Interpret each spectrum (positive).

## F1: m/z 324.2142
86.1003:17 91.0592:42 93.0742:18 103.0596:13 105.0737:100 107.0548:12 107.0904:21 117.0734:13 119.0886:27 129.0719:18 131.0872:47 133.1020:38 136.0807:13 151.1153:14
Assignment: Best ion formula, uncertain: C18H30NO4+. Much of the strong signal is not assigned to this ion. RT = 232 s

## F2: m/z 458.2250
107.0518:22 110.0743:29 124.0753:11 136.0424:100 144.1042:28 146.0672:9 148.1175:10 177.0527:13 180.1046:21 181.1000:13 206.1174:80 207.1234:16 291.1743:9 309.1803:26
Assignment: Unassigned. RT = 236 s

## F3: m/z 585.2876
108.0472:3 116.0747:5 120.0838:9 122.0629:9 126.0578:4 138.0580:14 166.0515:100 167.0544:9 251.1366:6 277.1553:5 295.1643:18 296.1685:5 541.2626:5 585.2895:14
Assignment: Best ion formula, uncertain: C28H42N4NaO8+. This ion alone may not settle the call. RT = 236 s

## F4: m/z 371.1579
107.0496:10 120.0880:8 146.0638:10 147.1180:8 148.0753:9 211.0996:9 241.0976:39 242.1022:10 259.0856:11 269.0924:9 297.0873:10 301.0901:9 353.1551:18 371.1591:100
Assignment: Best ion formula, uncertain: C20H23N2O5+. RT = 236 s.
Peak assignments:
  371.1591 = C20H23N2O5+ (precursor)
  297.0873 = C16H13N2O4+ (C4H10O lost)
  269.0924 = C15H13N2O3+ (C5H10O2 lost)
  259.0856 = C17H11N2O+ (C3H12O4 lost)
  241.0976 = C14H13N2O2+ (C6H10O3 lost)
  211.0996 = C14H13NO+•
  148.0753 = C9H10NO+
  147.1180 = C11H15+
  107.0496 = C7H7O+

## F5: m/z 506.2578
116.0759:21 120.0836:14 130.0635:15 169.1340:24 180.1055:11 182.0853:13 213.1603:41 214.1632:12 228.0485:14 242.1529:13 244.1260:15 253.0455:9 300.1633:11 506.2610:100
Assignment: [M+Na]+ of C27H37N3O5; best candidate, uncertain: CC(=O)NCCCCN(CCCNC(=O)CCc1ccc(O)cc1)C(=O)CCc1ccc(O)cc1. This ion alone may not settle the call. RT = 237 s.
Peak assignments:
  506.2610 = C27H37N3NaO5+ (precursor)
  253.0455 = C11H8N3NaO3+•
  244.1260 = C8H19N3NaO4+
  182.0853 = C12H10N2+•
  169.1340 = C9H17N2O+
  130.0635 = C7H9NNa+

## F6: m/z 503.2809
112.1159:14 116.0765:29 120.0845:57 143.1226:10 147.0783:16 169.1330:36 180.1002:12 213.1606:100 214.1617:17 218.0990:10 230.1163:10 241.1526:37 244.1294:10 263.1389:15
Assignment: Likely formula C26H38N4O6 ([M+H]+, ion C26H39N4O6+). A better scan would help confirm this. RT = 237 s.
Peak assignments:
  263.1389 = C14H19N2O3+
  244.1294 = C10H18N3O4+
  241.1526 = C7H21N4O5+
  213.1606 = C11H21N2O2+
  169.1330 = C9H17N2O+
  147.0783 = C8H9N3+•

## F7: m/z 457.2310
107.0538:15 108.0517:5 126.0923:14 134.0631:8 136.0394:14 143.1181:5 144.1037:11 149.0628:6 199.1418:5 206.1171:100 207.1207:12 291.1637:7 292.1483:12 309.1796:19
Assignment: Low-mass fragments fit 126.0923 C7H12NO+. RT = 237 s

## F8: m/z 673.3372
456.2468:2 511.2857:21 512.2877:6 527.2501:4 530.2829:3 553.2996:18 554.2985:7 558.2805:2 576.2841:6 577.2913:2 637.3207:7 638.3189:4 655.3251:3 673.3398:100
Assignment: Likely formula C32H50N4O10 ([M+Na]+, ion C32H50N4NaO10+). This ion alone may not settle the call. RT = 238 s.
Peak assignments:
  673.3398 = C32H50N4NaO10+ (precursor)
  576.2841 = C30H42NO10+ (C2H8N3Na lost)
  511.2857 = C25H44NaO9+ (C7H6N4O lost)

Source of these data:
Organism or sample type: Mus musculus
Mass spectrometer: maXis 4G
Run details: treatment: taurocholic acid gavage; time: time point 3; extract: methanol-water (7:3); material: feces
Project: Bile acids gavage experiment
Tags: bile acids, mice
